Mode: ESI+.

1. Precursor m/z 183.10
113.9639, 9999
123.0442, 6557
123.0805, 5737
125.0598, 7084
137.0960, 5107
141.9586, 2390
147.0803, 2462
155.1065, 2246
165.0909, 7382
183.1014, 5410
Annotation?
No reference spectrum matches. No formula scored well. Low-mass fragments fit 155.1065 C9H15O2+, 137.0960 C9H13O+, 125.0598 C7H9O2+, 123.0805 C8H11O+, 123.0442 C7H7O2+. Elutes at 1.2 min.

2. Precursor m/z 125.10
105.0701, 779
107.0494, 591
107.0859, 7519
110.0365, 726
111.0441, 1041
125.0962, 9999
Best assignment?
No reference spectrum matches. No formula scored well. Elutes at 1.2 min.

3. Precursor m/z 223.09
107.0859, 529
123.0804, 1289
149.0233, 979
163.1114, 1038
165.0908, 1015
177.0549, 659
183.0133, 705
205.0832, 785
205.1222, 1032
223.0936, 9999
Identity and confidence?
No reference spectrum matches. No formula scored well. Low-mass fragments fit 123.0804 C8H11O+, 107.0859 C8H11+. Elutes at 1.2 min.

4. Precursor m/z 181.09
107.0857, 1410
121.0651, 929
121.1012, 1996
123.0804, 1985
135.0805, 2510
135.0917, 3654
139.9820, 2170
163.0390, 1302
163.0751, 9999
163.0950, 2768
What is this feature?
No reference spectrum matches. No formula scored well. Elutes at 1.2 min.

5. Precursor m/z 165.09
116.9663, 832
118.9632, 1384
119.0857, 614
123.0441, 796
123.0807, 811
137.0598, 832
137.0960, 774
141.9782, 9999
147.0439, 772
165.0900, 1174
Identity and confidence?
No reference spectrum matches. No formula scored well. Low-mass fragments fit 137.0960 C9H13O+, 123.0807 C8H11O+, 123.0441 C7H7O2+, 119.0857 C9H11+. Elutes at 1.2 min.

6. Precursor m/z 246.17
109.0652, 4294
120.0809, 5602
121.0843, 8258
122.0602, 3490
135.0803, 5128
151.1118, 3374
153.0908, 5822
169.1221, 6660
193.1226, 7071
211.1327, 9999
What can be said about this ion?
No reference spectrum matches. No formula scored well. Low-mass fragments fit 169.1221 C10H17O2+. Elutes at 1.2 min.

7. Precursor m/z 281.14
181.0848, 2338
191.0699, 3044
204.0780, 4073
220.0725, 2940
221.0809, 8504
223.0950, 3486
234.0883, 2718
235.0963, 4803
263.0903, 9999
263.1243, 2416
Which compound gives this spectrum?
Likely calcium adduct ion: CaC12H26O3Na+. Elutes at 1.2 min.

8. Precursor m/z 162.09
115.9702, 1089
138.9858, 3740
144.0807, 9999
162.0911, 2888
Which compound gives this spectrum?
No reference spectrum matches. No formula scored well. Low-mass fragments fit 144.0807 C10H10N+. Elutes at 1.2 min.

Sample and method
Organisms in the study include: Homo sapiens, Felis catus
Acquired on: qExactive
Preparation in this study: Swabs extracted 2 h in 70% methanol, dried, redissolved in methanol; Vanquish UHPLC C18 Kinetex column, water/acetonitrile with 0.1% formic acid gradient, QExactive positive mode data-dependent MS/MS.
Extract: 70% methanol swab extract
Method: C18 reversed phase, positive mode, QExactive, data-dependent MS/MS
Study: Fermentation Festival Samples GNPS
MassIVE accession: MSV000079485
